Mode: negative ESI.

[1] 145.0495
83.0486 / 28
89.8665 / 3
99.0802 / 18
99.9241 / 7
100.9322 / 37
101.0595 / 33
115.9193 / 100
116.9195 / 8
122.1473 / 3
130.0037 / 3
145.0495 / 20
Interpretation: Reads as inorganic or metal-containing ion. A better scan would help confirm this. Estimated probability 0.78. The spectrum may be mixed. Retention time: 33.1 min. Energy setting: 21.5.

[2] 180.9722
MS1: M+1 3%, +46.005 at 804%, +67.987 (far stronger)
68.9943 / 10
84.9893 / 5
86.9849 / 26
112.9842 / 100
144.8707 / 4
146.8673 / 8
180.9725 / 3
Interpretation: Reads as inorganic or metal-containing ion. Estimated probability 0.80. Retention time: 33.1 min. Energy setting: 21.5.

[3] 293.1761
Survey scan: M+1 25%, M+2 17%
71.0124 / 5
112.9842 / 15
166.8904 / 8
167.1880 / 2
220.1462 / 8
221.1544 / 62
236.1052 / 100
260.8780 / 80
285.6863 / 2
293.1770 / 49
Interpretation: C17H25O4-; most likely C17H26O4 as [M-H]-. No structure assigned. A better scan would help confirm this. Estimated probability 0.86. Retention time: 33.1 min. Energy setting: 21.5.
Peak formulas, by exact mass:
  221.1544: C14H21O2- (loss of C3H4O2)
  236.1052: C13H16O4-•
  293.1770: C17H25O4- (precursor)

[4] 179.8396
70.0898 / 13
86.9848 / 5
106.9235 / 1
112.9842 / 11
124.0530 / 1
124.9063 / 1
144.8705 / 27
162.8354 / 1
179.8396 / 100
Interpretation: Reads as inorganic or metal-containing ion. Estimated probability 0.80. Retention time: 33.1 min. Energy setting: 21.5.

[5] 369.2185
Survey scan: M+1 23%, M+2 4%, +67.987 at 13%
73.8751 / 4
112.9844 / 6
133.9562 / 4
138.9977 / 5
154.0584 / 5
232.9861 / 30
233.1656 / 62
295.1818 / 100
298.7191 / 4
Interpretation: Tentative composition C22H29N2O3-. Another ion of the same compound would help confirm this. Estimated probability 0.67. Retention time: 33.1 min. Energy setting: 21.5.
Peak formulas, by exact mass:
  233.1656: C14H21N2O- (loss of C8H8O2)
  295.1818: C19H23N2O- (loss of C3H6O2)

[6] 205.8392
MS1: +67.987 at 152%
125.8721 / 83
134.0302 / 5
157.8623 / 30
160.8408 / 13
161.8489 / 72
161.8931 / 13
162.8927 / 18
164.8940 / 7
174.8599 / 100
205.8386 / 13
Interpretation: Reads as inorganic or metal-containing ion. Estimated probability 0.80. Retention time: 33.1 min. Energy setting: 21.5.

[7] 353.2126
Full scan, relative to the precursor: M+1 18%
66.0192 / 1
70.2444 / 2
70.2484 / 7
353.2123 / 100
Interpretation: Tentative composition C23H29O3-. A better scan would help confirm this. Retention time: 33.1 min. Energy setting: 21.5.

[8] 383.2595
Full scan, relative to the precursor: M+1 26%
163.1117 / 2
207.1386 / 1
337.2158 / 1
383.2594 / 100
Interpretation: C25H35O3-; most likely C25H36O3 as [M-H]-. No structure assigned. Retention time: 33.1 min. Energy setting: 21.5.

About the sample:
Source: Solanum lycopersicum
Instrument: Thermo Q Exactive Plus Orbitrap
Treatment: hypoxia (48 h waterlogging)
Extract: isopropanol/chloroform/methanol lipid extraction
Method: C30 reversed phase, negative mode
Material: roots
Strain: Moneymaker
Title: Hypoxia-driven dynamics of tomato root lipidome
